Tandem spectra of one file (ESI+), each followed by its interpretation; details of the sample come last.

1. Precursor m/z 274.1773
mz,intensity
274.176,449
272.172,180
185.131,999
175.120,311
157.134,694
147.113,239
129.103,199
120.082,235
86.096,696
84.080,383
C12H24N3O4+; most likely C12H23N3O4 as [M+H]+. No structure assigned. Retention 1.6 min.
Peak assignments: 274.176: precursor | 185.131: C9H17N2O2+ | 157.134: C8H17N2O+ | 147.113: C6H15N2O2+ | 129.103: C6H13N2O+ | 120.082: C8H10N+ | 86.096: C5H12N+ | 84.080: C5H10N+

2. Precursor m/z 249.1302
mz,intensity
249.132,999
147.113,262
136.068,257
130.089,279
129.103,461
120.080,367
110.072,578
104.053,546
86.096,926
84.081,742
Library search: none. No formula scored well. Small ions: 86.096 C5H12N+, 84.081 C5H10N+. Retention 1.6 min.

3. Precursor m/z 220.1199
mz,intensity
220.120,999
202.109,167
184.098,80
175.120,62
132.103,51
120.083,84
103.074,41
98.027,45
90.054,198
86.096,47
[M+H]+ of C9H17NO5; a weak lead is pantothenic acid, CC(C)(CO)C(O)C(=O)NCCC(=O)O or something close to it. A better scan would help confirm this. Retention 1.6 min.
Peak assignments: 220.120: precursor | 202.109: C9H16NO4+ | 184.098: C9H14NO3+ | 132.103: C6H14NO2+ | 120.083: C8H10N+ | 103.074: C5H11O2+ | 90.054: C3H8NO2+ | 86.096: C5H12N+
Possible structures for C9H17NO5 [M+H]+ (probability): pantothenic acid, CC(C)(CO)C(O)C(=O)NCCC(=O)O (0.32) | other (0.68)

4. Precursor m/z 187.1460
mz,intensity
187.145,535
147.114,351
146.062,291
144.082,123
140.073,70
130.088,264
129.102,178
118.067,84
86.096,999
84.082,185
C9H19N2O2+; most likely C9H18N2O2 as [M+H]+. No structure assigned. Retention 1.6 min.
Peak assignments: 187.145: precursor | 147.114: C6H15N2O2+ | 130.088: C6H12NO2+ | 129.102: C6H13N2O+ | 86.096: C5H12N+ | 84.082: C5H10N+

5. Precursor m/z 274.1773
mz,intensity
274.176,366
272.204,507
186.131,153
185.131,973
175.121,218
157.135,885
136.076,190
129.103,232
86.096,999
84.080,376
C12H24N3O4+; most likely C12H23N3O4 as [M+H]+. No structure assigned. Retention 1.7 min.
Peak assignments: 274.176: precursor | 185.131: C9H17N2O2+ | 157.135: C8H17N2O+ | 136.076: C8H10NO+ | 129.103: C6H13N2O+ | 86.096: C5H12N+ | 84.080: C5H10N+

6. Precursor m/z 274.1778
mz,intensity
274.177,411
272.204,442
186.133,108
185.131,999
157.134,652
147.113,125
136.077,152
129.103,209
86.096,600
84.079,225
C12H24N3O4+; most likely C12H23N3O4 as [M+H]+. No structure assigned. Retention 1.7 min.
Peak assignments: 274.177: precursor | 185.131: C9H17N2O2+ | 157.134: C8H17N2O+ | 147.113: C6H15N2O2+ | 136.077: C8H10NO+ | 129.103: C6H13N2O+ | 86.096: C5H12N+

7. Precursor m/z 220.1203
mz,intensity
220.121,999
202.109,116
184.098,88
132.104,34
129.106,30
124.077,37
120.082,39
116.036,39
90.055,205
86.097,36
Likely pantothenic acid, CC(C)(CO)C(O)C(=O)NCCC(=O)O (C9H17NO5, [M+H]+). Retention 1.7 min.
Peak assignments: 220.121: precursor | 202.109: C9H16NO4+ | 184.098: C9H14NO3+ | 132.104: C6H14NO2+ | 124.077: C7H10NO+ | 120.082: C8H10N+ | 116.036: C4H6NO3+ | 90.055: C3H8NO2+ | 86.097: C5H12N+
Possible structures for C9H17NO5 [M+H]+ (probability): pantothenic acid, CC(C)(CO)C(O)C(=O)NCCC(=O)O (0.87) | other (0.13)

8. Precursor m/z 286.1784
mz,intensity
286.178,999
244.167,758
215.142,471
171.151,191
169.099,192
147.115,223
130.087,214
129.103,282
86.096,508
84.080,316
Tentative composition C13H24N3O4+. A better scan would help confirm this. Retention 1.7 min.
Peak assignments: 286.178: precursor | 244.167: C11H22N3O3+ | 215.142: C10H19N2O3+ | 171.151: C9H19N2O+ | 169.099: C8H13N2O2+ | 147.115: C6H15N2O2+ | 130.087: C6H12NO2+ | 129.103: C6H13N2O+ | 86.096: C5H12N+ | 84.080: C5H10N+
Possible structures for C13H23N3O4 [M+H]+ (probability): CC(C)CC(N)C(=O)NCC(=O)N1CCCC1C(=O)O (0.16) | Ile-Gly-Pro, CCC(C)C(N)C(=O)NCC(=O)N1CCCC1C(=O)O (0.10) | Gly-Leu-Pro, CC(C)CC(NC(=O)CN)C(=O)N1CCCC1C(=O)O (0.05) | Gly-Ile-Pro, CCC(C)C(NC(=O)CN)C(=O)N1CCCC1C(=O)O (0.03) | other (0.66)

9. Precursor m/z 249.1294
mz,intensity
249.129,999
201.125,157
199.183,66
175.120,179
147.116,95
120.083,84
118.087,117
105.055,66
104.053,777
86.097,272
[M+H]+ of C10H20N2O3S; a weak lead is met-val, CSCCC(N)C(=O)NC(C(=O)O)C(C)C or something close to it. Retention 1.7 min.
Peak assignments: 249.129: precursor | 201.125: C9H17N2O3+ | 147.116: C6H15N2O2+ | 120.083: C8H10N+ | 118.087: C5H12NO2+ | 104.053: C4H10NS+ | 86.097: C5H12N+
Possible structures for C10H20N2O3S [M+H]+ (probability): met-val, CSCCC(N)C(=O)NC(C(=O)O)C(C)C (0.53) | other (0.47)

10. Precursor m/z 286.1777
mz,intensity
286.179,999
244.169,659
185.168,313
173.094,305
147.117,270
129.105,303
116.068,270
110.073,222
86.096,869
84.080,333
C13H24N3O4+; most likely C13H23N3O4 as [M+H]+. No structure assigned. A better scan would help confirm this. Retention 1.7 min.
Peak assignments: 286.179: precursor | 173.094: C7H13N2O3+ | 147.117: C11H15+ | 129.105: C6H13N2O+ | 86.096: C5H12N+ | 84.080: C5H10N+

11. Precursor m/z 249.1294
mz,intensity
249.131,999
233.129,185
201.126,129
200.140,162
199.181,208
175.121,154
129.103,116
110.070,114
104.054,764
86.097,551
[M+H]+ of C10H20N2O3S; a weak lead is met-val, CSCCC(N)C(=O)NC(C(=O)O)C(C)C or something close to it. Retention 1.7 min.
Peak assignments: 249.131: precursor | 201.126: C9H17N2O3+ | 129.103: C6H13N2O+ | 104.054: C4H10NS+ | 86.097: C5H12N+
Possible structures for C10H20N2O3S [M+H]+ (probability): met-val, CSCCC(N)C(=O)NC(C(=O)O)C(C)C (0.52) | other (0.48)

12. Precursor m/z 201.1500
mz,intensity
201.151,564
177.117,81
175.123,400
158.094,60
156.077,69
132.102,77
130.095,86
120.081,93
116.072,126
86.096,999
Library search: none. No formula scored well. Retention 1.7 min.

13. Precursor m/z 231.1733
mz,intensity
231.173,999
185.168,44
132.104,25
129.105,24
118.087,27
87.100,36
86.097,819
[M+H]+ of C11H22N2O3; a weak lead is H-Ile-Val-OH, CCC(C)C(N)C(=O)NC(C(=O)O)C(C)C or something close to it. Retention 1.7 min.
Peak assignments: 231.173: precursor | 185.168: C10H21N2O+ | 86.097: C5H12N+
Possible structures for C11H22N2O3 [M+H]+ (probability): H-Ile-Val-OH, CCC(C)C(N)C(=O)NC(C(=O)O)C(C)C (0.50) | Leucylvaline, CC(C)CC(N)C(=O)NC(C(=O)O)C(C)C (0.06) | other (0.44)

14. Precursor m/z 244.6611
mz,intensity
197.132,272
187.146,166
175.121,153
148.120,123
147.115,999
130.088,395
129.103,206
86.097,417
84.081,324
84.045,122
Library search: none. No formula scored well. Retention 1.7 min.

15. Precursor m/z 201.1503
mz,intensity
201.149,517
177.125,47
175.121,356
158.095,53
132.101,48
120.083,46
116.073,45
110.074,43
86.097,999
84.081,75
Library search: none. No formula scored well. Retention 1.7 min.

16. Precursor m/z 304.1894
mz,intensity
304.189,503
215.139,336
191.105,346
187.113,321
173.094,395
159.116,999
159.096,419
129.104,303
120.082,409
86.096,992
Tentative composition C13H26N3O5+. Retention 1.7 min.
Peak assignments: 304.189: precursor | 215.139: C10H19N2O3+ | 191.105: C7H15N2O4+ | 173.094: C7H13N2O3+ | 159.116: C7H15N2O2+ | 129.104: C6H13N2O+ | 120.082: C8H10N+ | 86.096: C5H12N+
Possible structures for C13H25N3O5 [M+H]+ (probability): Leu-Thr-Ala, CC(C)CC(N)C(=O)NC(C(=O)NC(C)C(=O)O)C(C)O (0.06) | Ile-Ala-Thr, CCC(C)C(N)C(=O)NC(C)C(=O)NC(C(=O)O)C(C)O (0.04) | CCC(NC(=O)C(CO)NC(=O)C(N)C(C)CC)C(=O)O (in silico) (0.04) | Ile-Thr-Ala, CCC(C)C(N)C(=O)NC(C(=O)NC(C)C(=O)O)C(C)O (0.04) | other (0.82)

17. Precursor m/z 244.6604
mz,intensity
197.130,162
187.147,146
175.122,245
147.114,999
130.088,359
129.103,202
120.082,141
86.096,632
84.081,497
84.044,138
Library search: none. No formula scored well. Retention 1.8 min.

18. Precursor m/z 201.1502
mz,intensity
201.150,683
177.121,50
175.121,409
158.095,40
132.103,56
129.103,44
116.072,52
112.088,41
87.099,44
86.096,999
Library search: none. No formula scored well. Retention 1.8 min.

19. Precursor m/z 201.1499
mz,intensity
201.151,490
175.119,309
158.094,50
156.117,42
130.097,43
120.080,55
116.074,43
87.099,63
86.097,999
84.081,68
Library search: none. No formula scored well. Retention 1.8 min.

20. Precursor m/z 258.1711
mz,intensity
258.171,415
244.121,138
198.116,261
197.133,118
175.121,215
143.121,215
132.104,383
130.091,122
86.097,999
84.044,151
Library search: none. Formula candidates: C13H24NO4+ (score 0.26, explains 52%). Small ions: 86.097 C5H12N+. Retention 1.8 min.

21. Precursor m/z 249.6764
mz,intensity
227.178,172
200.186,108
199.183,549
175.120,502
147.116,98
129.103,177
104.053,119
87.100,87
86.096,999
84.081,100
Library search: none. No formula scored well. Retention 1.8 min.

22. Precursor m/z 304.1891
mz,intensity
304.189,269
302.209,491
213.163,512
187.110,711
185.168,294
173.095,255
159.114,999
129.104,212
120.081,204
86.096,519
C13H26N3O5+; most likely C13H25N3O5 as [M+H]+. No structure assigned. Retention 1.8 min.
Peak assignments: 304.189: precursor | 213.163: C11H21N2O2+ | 187.110: C8H15N2O3+ | 185.168: C10H21N2O+ | 159.114: C7H15N2O2+ | 129.104: C6H13N2O+ | 120.081: C8H10N+ | 86.096: C5H12N+

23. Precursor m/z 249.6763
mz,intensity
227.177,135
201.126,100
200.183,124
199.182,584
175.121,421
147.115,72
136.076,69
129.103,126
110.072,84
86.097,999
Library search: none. No formula scored well. Retention 1.8 min.

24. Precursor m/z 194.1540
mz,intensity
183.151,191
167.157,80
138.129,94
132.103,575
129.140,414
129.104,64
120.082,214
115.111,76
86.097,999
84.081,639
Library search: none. No formula scored well. Small ions: 138.129 C9H16N+, 120.082 C8H10N+, 86.097 C5H12N+, 84.081 C5H10N+. Retention 1.9 min.

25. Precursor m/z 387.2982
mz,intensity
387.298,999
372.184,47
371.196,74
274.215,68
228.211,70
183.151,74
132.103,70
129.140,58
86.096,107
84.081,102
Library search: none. Formula candidates: C19H39N4O4+ (score 0.13, explains 80%). Small ions: 129.140 C7H17N2+, 86.096 C5H12N+, 84.081 C5H10N+. Retention 1.9 min.

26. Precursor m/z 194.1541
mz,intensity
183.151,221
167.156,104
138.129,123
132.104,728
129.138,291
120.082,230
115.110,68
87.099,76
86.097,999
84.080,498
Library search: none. No formula scored well. Small ions: 138.129 C9H16N+, 86.097 C5H12N+, 84.080 C5H10N+. Retention 1.9 min.

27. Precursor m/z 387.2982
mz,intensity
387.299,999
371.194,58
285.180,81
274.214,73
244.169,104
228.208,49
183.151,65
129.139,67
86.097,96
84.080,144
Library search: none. Formula candidates: C19H39N4O4+ (score 0.14, explains 83%). Small ions: 129.139 C7H17N2+, 86.097 C5H12N+, 84.080 C5H10N+. Retention 1.9 min.

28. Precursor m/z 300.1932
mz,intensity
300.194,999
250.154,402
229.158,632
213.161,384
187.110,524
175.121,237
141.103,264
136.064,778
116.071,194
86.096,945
C14H26N3O4+; most likely C14H25N3O4 as [M+H]+. No structure assigned. A better scan would help confirm this. Retention 1.9 min.
Peak assignments: 300.194: precursor | 229.158: C11H21N2O3+ | 213.161: C11H21N2O2+ | 187.110: C8H15N2O3+ | 141.103: C7H13N2O+ | 116.071: C5H10NO2+ | 86.096: C5H12N+
Possible structures for C14H25N3O4 [M+H]+ (probability): Ala-Pro-Ile, CCC(C)C(NC(=O)C1CCCN1C(=O)C(C)N)C(=O)O (0.09) | Ala-Pro-Leu, CC(C)CC(NC(=O)C1CCCN1C(=O)C(C)N)C(=O)O (0.04) | other (0.87)

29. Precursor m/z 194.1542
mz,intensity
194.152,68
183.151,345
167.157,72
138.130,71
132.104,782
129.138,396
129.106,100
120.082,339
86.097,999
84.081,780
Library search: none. No formula scored well. Small ions: 138.130 C9H16N+, 86.097 C5H12N+, 84.081 C5H10N+. Retention 1.9 min.

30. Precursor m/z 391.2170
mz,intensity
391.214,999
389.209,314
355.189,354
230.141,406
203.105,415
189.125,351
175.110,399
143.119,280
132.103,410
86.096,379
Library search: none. No formula scored well. Small ions: 86.096 C5H12N+. Retention 1.9 min.

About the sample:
Organism: Mus musculus
Acquired on: maXis
Preparation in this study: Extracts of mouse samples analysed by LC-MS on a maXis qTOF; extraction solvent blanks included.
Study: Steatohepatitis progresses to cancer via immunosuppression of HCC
